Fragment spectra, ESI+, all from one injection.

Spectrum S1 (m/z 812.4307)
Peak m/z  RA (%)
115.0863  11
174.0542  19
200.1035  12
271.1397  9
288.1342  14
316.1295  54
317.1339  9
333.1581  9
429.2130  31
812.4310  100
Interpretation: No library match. Formula: undetermined. Small ions: 115.0863 C5H11N2O+. RT = 259 s

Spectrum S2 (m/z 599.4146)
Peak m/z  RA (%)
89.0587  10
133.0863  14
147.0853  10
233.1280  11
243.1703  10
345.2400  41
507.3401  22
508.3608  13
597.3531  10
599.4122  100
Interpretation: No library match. Formula: undetermined. Small ions: 133.0863 C6H13O3+. Often a marker: 133.0863 (polyethylene glycol unit); isomers are possible. RT = 420 s

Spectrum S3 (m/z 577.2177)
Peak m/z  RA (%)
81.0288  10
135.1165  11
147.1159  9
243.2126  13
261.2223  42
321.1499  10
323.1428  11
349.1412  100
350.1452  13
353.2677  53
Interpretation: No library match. Formula: undetermined. Small ions: 135.1165 C10H15+. RT = 389 s

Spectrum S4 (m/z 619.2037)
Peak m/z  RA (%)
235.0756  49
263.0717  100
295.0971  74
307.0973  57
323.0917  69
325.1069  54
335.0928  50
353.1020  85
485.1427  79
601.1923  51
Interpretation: Tentative composition C30H35O14+. (p = 0.57). RT = 196 s.
Peak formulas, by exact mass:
  m/z 235.0756 C16H11O2+
  m/z 295.0971 C18H15O4+
  m/z 307.0973 C19H15O4+
  m/z 323.0917 C19H15O5+
  m/z 325.1069 C19H17O5+
  m/z 335.0928 C20H15O5+
  m/z 353.1020 C20H17O6+
  m/z 485.1427 C25H25O10+
  m/z 601.1923 C30H33O13+ (loss of H2O)

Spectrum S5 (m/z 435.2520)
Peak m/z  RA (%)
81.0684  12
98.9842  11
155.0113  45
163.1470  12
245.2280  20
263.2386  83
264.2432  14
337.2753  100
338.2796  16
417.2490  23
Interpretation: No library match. Formula: undetermined. Neutral losses: H3PO4 to 337.2753. RT = 457 s

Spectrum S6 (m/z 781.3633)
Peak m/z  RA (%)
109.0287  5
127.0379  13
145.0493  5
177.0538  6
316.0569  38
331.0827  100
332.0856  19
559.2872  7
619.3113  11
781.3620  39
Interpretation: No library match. Formula: undetermined. Neutral losses: C6H10O5 to 619.3113. Small ions: 109.0287 C6H5O2+. RT = 228 s

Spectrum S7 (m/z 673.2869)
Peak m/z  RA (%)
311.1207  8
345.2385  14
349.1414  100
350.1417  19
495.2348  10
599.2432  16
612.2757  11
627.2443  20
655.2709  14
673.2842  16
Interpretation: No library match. Formula: undetermined. Neutral losses: C2H6O to 627.2443. RT = 504 s

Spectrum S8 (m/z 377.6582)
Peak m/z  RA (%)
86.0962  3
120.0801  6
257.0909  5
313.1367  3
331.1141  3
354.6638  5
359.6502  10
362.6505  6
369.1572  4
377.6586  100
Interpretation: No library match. Formula: undetermined. Small ions: 120.0801 C8H10N+, 86.0962 C5H12N+. Often a marker: 120.0801 (phenylalanine immonium), 86.0962 (leucine or isoleucine immonium); isomers are possible. RT = 216 s

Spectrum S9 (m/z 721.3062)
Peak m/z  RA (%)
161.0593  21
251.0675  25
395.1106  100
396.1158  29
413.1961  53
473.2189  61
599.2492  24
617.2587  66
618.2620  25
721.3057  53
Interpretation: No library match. Ranked ion formulas (unconfirmed): C38H49N4O6S2+ (100% of fragment height). RT = 290 s

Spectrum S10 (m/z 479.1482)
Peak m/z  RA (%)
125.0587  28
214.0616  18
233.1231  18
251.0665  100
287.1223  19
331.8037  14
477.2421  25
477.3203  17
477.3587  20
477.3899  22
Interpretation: Tentative composition C28H24NaO6+. This scan alone may not settle the call. Some main peaks are unassigned, so the spectrum may be mixed. RT = 626 s

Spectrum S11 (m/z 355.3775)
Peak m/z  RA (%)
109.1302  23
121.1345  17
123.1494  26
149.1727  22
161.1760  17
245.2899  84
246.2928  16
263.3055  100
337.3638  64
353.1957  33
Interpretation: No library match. Formula: undetermined. Small ions: 161.1760 C7H21N4+. RT = 446 s

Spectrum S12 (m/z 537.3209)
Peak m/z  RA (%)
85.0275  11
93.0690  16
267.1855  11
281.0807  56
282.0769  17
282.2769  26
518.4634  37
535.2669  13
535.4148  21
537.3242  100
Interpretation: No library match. Formula: undetermined. RT = 709 s

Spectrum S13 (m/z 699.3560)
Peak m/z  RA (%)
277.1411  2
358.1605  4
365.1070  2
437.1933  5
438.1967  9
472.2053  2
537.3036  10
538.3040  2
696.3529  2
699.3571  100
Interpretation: Tentative composition C33H56NaO14+. This scan alone may not settle the call. RT = 369 s

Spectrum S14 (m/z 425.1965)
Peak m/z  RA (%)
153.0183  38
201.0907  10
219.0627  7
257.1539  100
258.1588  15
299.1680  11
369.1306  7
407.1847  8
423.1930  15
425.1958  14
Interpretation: Ion C25H29O6+, likely [M+H]+ of C25H28O6; structure open. This scan alone may not settle the call. (p = 0.86). RT = 405 s.
Peak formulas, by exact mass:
  m/z 153.0183 C7H5O4+
  m/z 201.0907 C13H13O2+
  m/z 257.1539 C17H21O2+
  m/z 407.1847 C25H27O5+ (loss of H2O)
Ranked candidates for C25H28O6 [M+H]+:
  Sigmoidin A, CC(C)=CCc1cc(C2CC(=O)c3c(O)cc(O)cc3O2)c(CC=C(C)C)c(O)c1O: 32%
  not listed: 68%

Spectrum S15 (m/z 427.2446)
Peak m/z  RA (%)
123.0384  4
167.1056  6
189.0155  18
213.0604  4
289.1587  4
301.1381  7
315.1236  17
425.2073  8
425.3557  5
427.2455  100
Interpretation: Tentative composition C24H36NaO5+. This scan alone may not settle the call. RT = 553 s

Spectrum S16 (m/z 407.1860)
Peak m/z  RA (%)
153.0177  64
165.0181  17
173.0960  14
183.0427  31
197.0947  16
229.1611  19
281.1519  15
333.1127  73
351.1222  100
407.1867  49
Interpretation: Tentative composition C25H27O5+. (p = 0.70). RT = 455 s.
Peak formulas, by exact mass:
  m/z 153.0177 C7H5O4+
  m/z 165.0181 C8H5O4+
  m/z 173.0960 C12H13O+
  m/z 333.1127 C21H17O4+ (loss of C4H10O)
  m/z 351.1222 C21H19O5+ (loss of C4H8)
  m/z 407.1867 C25H27O5+ precursor
Ranked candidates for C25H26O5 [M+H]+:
  Mammeisin, CC(C)=CCc1c(O)c(C(=O)CC(C)C)c(O)c2c(-c3ccccc3)cc(=O)oc12: 30%
  Mammea A/BA, CC(C)=CCc1c(O)c(C(=O)CC(C)C)c2oc(=O)cc(-c3ccccc3)c2c1O: 5%
  Sigmoidin E, CC(C)=CCc1cc(C2CC(=O)c3c(O)cc(O)cc3O2)cc2c1OC(C)(C)C=C2: 4%
  not listed: 61%

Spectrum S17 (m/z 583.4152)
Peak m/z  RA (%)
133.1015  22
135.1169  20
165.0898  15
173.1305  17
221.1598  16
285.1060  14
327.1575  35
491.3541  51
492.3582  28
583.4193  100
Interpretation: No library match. Formula: undetermined. Small ions: 135.1169 C10H15+, 133.1015 C10H13+. RT = 494 s

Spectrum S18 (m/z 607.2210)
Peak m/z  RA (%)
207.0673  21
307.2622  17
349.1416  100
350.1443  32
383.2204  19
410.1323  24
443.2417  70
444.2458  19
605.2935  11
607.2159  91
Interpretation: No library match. Formula: undetermined. RT = 212 s

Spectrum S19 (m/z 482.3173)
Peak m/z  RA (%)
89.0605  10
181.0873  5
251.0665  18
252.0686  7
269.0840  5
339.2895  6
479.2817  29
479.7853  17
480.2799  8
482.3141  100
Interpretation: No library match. Formula: undetermined. RT = 551 s

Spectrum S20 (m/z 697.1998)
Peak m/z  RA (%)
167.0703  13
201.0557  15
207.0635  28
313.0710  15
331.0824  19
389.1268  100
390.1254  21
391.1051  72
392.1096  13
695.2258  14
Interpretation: Tentative composition C31H37O18+. This scan alone may not settle the call. RT = 228 s

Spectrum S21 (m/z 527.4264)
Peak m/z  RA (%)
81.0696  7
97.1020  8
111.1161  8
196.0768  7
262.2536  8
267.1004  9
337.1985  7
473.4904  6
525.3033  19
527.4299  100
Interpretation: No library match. Formula: undetermined. Small ions: 81.0696 C6H9+. RT = 710 s

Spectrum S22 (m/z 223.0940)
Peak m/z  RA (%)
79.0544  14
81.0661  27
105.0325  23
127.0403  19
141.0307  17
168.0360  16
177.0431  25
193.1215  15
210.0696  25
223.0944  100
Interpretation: The ion is C10H16NaO4+. Another ion of the same compound would help confirm this. RT = 276 s

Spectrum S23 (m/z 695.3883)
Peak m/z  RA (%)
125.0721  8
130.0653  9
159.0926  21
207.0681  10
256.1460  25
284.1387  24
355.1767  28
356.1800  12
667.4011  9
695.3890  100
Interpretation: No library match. Formula: undetermined. Small ions: 130.0653 C9H8N+. Often a marker: 130.0653 (indole methylene); isomers are possible. RT = 262 s

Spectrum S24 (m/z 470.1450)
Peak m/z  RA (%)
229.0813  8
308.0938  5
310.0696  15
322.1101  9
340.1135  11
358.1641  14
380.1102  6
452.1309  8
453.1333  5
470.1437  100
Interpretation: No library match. Formula: undetermined. RT = 379 s

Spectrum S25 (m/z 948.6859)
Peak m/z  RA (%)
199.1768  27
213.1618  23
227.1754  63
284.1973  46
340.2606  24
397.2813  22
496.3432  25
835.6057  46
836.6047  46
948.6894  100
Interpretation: Tentative composition C49H90N9O9+. (p = 0.58). RT = 532 s.
Peak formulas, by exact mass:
  m/z 227.1754 C12H23N2O2+
  m/z 284.1973 C14H26N3O3+
  m/z 835.6057 C48H79N6O6+
  m/z 948.6894 C49H90N9O9+ precursor

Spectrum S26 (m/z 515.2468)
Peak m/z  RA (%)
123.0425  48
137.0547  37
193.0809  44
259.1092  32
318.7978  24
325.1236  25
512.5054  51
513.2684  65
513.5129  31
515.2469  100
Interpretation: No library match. Formula: undetermined. RT = 798 s

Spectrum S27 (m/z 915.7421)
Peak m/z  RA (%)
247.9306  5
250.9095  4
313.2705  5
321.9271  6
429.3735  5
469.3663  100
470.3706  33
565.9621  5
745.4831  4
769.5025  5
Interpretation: Tentative composition C58H100NaO6+. (p = 0.61). RT = 745 s.
Peak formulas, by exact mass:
  m/z 429.3735 C29H49O2+

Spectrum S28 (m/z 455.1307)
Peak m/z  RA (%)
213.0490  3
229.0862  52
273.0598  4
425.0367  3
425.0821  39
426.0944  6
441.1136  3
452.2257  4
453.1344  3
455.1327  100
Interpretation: Ion C22H24NaO9+, likely [M+Na]+ of C22H24O9; structure open. (p = 0.77). RT = 330 s.
Peak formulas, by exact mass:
  m/z 229.0862 C14H13O3+
  m/z 273.0598 C11H13O8+
  m/z 441.1136 C21H22NaO9+ (loss of CH2)
  m/z 455.1327 C22H24NaO9+ precursor

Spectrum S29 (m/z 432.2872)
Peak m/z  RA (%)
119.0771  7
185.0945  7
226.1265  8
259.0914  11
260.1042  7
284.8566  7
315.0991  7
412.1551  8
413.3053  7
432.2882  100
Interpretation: The ion is C27H39NNaO2+. Another ion of the same compound would help confirm this. RT = 542 s

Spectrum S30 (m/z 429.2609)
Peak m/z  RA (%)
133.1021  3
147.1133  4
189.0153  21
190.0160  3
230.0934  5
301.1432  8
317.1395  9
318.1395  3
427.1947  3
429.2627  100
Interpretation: Tentative composition C24H38NaO5+. RT = 535 s

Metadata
Source: Citrus sinensis
Mass spectrometer: maXis 4G
Preparation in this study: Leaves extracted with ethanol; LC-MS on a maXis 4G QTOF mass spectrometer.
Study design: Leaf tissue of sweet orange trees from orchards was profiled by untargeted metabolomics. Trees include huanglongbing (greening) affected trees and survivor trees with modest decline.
Extract: ethanol
Material: leaf
Method: maXis 4G LC-MS
Study: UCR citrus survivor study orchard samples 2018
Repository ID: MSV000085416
